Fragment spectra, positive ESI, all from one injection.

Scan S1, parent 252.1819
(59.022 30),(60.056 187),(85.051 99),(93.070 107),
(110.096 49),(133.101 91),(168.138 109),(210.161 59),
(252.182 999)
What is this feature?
Tentative composition C12H22N5O+. This ion alone may not settle the call. Confidence 0.82. Retention time: 2.5 min.
Peak formulas, by exact mass: 93.070 C7H9+ loss of C5H13N5O | 110.096 C7H12N+ loss of C5H10N4O | 168.138 C10H18NO+ loss of C2H4N4 | 210.161 C11H20N3O+ loss of CH2N2 | 252.182 C12H22N5O+ precursor

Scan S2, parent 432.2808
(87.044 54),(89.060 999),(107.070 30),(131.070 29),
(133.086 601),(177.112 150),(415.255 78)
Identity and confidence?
[M+NH4]+ of C18H38O10, probably Nonaethylene glycol, OCCOCCOCCOCCOCCOCCOCCOCCOCCO. Class: Organooxygen compounds. Confidence 0.88. Retention time: 2.6 min.
Peak formulas, by exact mass: 87.044 C4H7O2+ | 89.060 C4H9O2+ from *CCOCCO | 133.086 C6H13O3+ from *CCOCCOCCO | 177.112 C8H17O4+ from *CCOCCOCCOCCO
Structure candidates for C18H38O10 [M+NH4]+, most likely first: 0.88 Nonaethylene glycol, OCCOCCOCCOCCOCCOCCOCCOCCOCCO | 0.12 other

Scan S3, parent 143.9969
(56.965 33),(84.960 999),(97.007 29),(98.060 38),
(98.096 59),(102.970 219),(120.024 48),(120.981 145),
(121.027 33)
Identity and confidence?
Likely calcium adduct ion: CaC4H5N2Na+. Confidence 0.80. Retention time: 2.7 min.

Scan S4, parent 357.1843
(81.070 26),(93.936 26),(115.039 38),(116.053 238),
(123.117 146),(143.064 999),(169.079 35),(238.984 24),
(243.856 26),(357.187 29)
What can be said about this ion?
Tentative composition C17H29N2O4S+. This ion alone may not settle the call. Confidence 0.67. Retention time: 2.9 min.
Peak formulas, by exact mass: 116.053 C5H10NS+ | 123.117 C9H15+ | 143.064 C6H11N2S+ | 357.187 C17H29N2O4S+ precursor

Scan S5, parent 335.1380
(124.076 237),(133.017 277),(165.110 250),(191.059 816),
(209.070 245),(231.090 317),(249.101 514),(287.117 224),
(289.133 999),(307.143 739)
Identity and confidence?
Reads as metal adduct ion. Confidence 0.82. Retention time: 2.9 min.

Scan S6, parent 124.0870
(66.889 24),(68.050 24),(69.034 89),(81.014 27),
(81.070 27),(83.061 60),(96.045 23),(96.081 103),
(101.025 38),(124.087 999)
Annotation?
The ion is C6H10N3+. Retention time: 3.0 min.

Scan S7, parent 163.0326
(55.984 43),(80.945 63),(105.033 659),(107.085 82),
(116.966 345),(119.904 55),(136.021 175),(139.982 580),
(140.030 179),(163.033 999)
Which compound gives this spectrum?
Tentative composition C8H7N2S+. This ion alone may not settle the call. Some main peaks are unassigned, so the spectrum may be mixed. Retention time: 3.0 min.

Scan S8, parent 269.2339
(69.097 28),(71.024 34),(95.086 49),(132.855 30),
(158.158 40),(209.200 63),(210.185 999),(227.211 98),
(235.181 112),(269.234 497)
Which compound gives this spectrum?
Candidate ion formulas, none certain: C14H29N4O+ (69% of fragment height). The first would be C14H28N4O as [M+H]+. If C14H29N4O+: assigned ions: 227.211 C13H27N2O+, 210.185 C13H24NO+, 209.200 C13H25N2+, 95.086 C7H11+. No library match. Retention time: 3.0 min.

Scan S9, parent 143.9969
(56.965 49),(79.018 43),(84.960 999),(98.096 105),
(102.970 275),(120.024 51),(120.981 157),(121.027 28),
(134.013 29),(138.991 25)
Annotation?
Reads as inorganic or metal-containing ion. Confidence 0.80. Retention time: 3.1 min.

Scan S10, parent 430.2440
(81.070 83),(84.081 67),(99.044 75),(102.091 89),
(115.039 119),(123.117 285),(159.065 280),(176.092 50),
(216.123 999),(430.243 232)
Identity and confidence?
[M+H]+ of C21H35NO8, probably COC(=O)CCC(=O)OCCN1C(C)(C)CC(OC(=O)CCC(=O)OC)CC1(C)C. Class: Carboxylic acids and derivatives. Confidence 0.78. Retention time: 3.1 min.
Peak formulas, by exact mass: 81.070 C6H9+ | 84.081 C5H10N+ tetrahydropyridinium (piperidine type) | 99.044 C5H7O2+ | 102.091 C5H12NO+ | 115.039 C5H7O3+ from *C(=O)CCC(=O)OC | 123.117 C9H15+ | 159.065 C7H11O4+ from *CCOC(=O)CCC(=O)OC | 176.092 C7H14NO4+ | 216.123 C10H18NO4+ | 430.243 C21H36NO8+ precursor
Structure candidates for C21H35NO8 [M+H]+, most likely first: 0.78 COC(=O)CCC(=O)OCCN1C(C)(C)CC(OC(=O)CCC(=O)OC)CC1(C)C | 0.22 other

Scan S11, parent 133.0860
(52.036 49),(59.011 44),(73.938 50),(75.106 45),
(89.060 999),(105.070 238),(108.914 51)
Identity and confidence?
Low-mass fragments fit 89.060 C4H9O2+. Candidate ion formulas, none certain: C6H13O3+ (39% of fragment height). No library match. Retention time: 3.3 min.

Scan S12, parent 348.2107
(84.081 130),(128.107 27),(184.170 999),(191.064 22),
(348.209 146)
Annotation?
Candidate ion formulas, none certain: C19H30N3OS+ (88% of fragment height). The first would be C19H29N3OS as [M+H]+. If C19H30N3OS+: peaks explained: 184.170 C11H22NO+, 84.081 C5H10N+. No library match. Retention time: 3.3 min.

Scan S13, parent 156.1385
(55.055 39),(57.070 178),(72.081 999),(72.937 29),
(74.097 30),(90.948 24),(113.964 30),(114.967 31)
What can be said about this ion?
C9H18NO+; most likely C9H17NO as [M+H]+. No structure assigned. Confidence 0.72. Retention time: 3.3 min.
Peak formulas, by exact mass: 57.070 C4H9+ loss of C5H9NO | 72.081 C4H10N+ loss of C5H8O

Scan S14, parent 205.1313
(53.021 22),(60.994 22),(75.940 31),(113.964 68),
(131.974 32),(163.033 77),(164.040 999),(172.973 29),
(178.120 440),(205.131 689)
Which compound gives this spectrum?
Tentative composition C10H18N2NaO+. Retention time: 3.4 min.

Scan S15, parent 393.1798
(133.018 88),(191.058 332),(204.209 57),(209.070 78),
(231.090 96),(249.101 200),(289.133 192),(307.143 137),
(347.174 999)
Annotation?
Precursor loses CH2O2 to 347.174. Candidate ion formulas, none certain: C15H29N4O6S+ (94% of fragment height). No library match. Retention time: 3.4 min.

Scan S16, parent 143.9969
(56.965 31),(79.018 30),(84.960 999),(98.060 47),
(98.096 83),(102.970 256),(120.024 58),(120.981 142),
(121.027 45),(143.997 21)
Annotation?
Reads as inorganic or metal-containing ion. Confidence 0.80. Retention time: 3.5 min.

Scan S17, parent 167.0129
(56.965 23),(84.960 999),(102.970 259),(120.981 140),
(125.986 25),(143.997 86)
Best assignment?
Reads as inorganic or metal-containing ion. Confidence 0.80. Retention time: 3.5 min.

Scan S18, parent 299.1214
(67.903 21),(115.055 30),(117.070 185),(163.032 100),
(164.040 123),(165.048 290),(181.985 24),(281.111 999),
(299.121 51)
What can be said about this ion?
[M+H]+ of C17H18N2OS; best candidate, uncertain: Cc1ccc2nc(SCC(C)(O)c3ccccc3)[nH]c2c1. Class: Benzimidazoles. Confidence 0.62. Retention time: 3.7 min.
Peak formulas, by exact mass: 117.070 C9H9+ loss of C8H10N2OS | 163.032 C8H7N2S+ loss of C9H12O | 164.040 C8H8N2S+• | 165.048 C8H9N2S+ loss of C9H10O | 281.111 C17H17N2S+ loss of H2O | 299.121 C17H19N2OS+ precursor
Structure candidates for C17H18N2OS [M+H]+, most likely first: 0.62 Cc1ccc2nc(SCC(C)(O)c3ccccc3)[nH]c2c1 | 0.38 other

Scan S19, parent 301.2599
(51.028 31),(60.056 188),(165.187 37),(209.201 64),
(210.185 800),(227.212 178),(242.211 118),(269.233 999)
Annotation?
Precursor loses CH4O to 269.233. Candidate ion formulas, none certain: C15H33N4O2+ (90% of fragment height). The first would be C15H32N4O2 as [M+H]+. If C15H33N4O2+: assigned ions: 269.233 C14H29N4O+, 242.211 C14H28NO2+, 227.212 C13H27N2O+, 210.185 C13H24NO+, 209.201 C13H25N2+. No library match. Retention time: 3.8 min.

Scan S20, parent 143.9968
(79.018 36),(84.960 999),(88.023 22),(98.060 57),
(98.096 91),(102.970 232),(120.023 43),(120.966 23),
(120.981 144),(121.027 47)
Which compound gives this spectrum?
Likely calcium adduct ion: CaC3H6NO3+. Confidence 0.58. Retention time: 3.9 min.

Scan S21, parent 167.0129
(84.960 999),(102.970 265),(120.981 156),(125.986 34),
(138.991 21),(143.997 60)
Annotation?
Reads as inorganic or metal-containing ion. Confidence 0.80. Retention time: 3.9 min.

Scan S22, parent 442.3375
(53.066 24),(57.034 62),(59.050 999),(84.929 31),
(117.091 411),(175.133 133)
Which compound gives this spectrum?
[M+NH4]+ of C21H44O8, probably PPG (7), CC(O)COC(C)COC(C)COC(C)COC(C)COC(C)COC(C)CO. Class: Organooxygen compounds. Confidence 0.85. Retention time: 4.2 min.
Peak formulas, by exact mass: 57.034 C3H5O+ | 59.050 C3H7O+ | 117.091 C6H13O2+ | 175.133 C9H19O3+
Structure candidates for C21H44O8 [M+NH4]+, most likely first: 0.85 PPG (7), CC(O)COC(C)COC(C)COC(C)COC(C)COC(C)COC(C)CO | 0.03 CC(O)COCC(C)OCC(C)OCC(C)OCC(C)OCC(C)OCC(C)O | 0.12 other

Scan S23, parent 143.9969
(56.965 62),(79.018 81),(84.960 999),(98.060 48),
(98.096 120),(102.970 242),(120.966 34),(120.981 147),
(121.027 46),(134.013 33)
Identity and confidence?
Likely calcium adduct ion: CaC3H6NO3+. Confidence 0.58. Retention time: 4.3 min.

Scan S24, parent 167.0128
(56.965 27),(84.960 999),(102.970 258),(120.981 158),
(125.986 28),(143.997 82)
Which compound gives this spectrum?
Reads as inorganic or metal-containing ion. Confidence 0.80. Retention time: 4.4 min.

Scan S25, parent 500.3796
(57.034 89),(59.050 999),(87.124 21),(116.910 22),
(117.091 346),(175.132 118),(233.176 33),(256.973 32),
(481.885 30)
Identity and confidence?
[M+NH4]+ of C24H50O9, probably PPG (8), CC(O)COC(C)COC(C)COC(C)COC(C)COC(C)COC(C)COC(C)CO. Class: Organooxygen compounds. Confidence 0.72. Retention time: 4.5 min.
Peak formulas, by exact mass: 57.034 C3H5O+ | 59.050 C3H7O+ | 117.091 C6H13O2+ | 175.132 C9H19O3+
Structure candidates for C24H50O9 [M+NH4]+, most likely first: 0.72 PPG (8), CC(O)COC(C)COC(C)COC(C)COC(C)COC(C)COC(C)COC(C)CO | 0.06 CC(O)COC(C)COC(C)COC(C)COCC(C)OCC(C)OCC(C)OCC(C)O | 0.22 other

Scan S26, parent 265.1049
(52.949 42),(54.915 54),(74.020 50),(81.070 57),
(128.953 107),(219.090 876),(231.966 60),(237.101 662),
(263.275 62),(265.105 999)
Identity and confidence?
Tentative composition C12H18NaO5+. This scan alone may not settle the call. Some main peaks are unassigned, so the spectrum may be mixed. Retention time: 4.7 min.

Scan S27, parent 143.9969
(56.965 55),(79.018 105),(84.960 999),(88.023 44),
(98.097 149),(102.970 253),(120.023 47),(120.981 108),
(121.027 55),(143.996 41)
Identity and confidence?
Likely calcium adduct ion: CaC3H6NO3+. Confidence 0.58. Retention time: 4.7 min.

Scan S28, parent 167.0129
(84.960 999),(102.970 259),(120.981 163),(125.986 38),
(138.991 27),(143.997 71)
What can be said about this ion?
Reads as inorganic or metal-containing ion. Confidence 0.80. Retention time: 4.8 min.

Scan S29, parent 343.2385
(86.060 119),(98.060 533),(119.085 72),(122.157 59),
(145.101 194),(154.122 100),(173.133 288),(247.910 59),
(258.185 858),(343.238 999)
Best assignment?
Tentative composition C21H31N2O2+. This scan alone may not settle the call. Confidence 0.77. Retention time: 4.9 min.
Peak formulas, by exact mass: 86.060 C4H8NO+ | 98.060 C5H8NO+ | 119.085 C9H11+ | 145.101 C11H13+ loss of C10H18N2O2 | 154.122 C9H16NO+ loss of C12H15NO | 173.133 C13H17+ loss of C8H14N2O2 | 258.185 C17H24NO+ loss of C4H7NO | 343.238 C21H31N2O2+ precursor

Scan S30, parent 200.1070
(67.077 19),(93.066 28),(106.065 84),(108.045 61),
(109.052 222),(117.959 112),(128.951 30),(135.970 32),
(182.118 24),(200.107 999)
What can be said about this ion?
C13H14NO+; most likely C13H13NO as [M+H]+. No structure assigned. This scan alone may not settle the call. Confidence 0.78. Retention time: 4.9 min.
Peak formulas, by exact mass: 106.065 C7H8N+ loss of C6H6O | 108.045 C6H6NO+ loss of C7H8 | 109.052 C6H7NO+• | 200.107 C13H14NO+ precursor

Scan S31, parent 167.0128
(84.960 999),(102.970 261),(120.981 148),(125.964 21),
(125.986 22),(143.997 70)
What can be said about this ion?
Reads as inorganic or metal-containing ion. Confidence 0.80. Retention time: 5.1 min.

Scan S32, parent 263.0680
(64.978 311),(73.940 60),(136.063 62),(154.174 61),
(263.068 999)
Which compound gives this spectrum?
Tentative composition C15H12NaO3+. This ion alone may not settle the call. Retention time: 5.2 min.

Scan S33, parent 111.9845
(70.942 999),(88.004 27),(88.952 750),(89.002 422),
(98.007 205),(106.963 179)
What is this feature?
Reads as inorganic or metal-containing ion. Confidence 0.80. Retention time: 5.2 min.

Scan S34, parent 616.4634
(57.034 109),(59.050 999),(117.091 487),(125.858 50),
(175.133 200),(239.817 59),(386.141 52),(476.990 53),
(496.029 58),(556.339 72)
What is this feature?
[M+NH4]+ of C30H62O11, probably PPG (10), CC(O)COC(C)COC(C)COC(C)COC(C)COC(C)COC(C)COC(C)COC(C)COC(C)CO. Confidence 0.80. Retention time: 5.2 min.
Peak formulas, by exact mass: 57.034 C3H5O+ | 59.050 C3H7O+ | 117.091 C6H13O2+ | 175.133 C9H19O3+
Structure candidates for C30H62O11 [M+NH4]+, most likely first: 0.80 PPG (10), CC(O)COC(C)COC(C)COC(C)COC(C)COC(C)COC(C)COC(C)COC(C)COC(C)CO | 0.06 CC(O)COC(C)COC(C)COC(C)COC(C)COCC(C)OCC(C)OCC(C)OCC(C)OCC(C)O | 0.14 other

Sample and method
Source given for the study: environmental samples
Instrument: Q Exactive
Run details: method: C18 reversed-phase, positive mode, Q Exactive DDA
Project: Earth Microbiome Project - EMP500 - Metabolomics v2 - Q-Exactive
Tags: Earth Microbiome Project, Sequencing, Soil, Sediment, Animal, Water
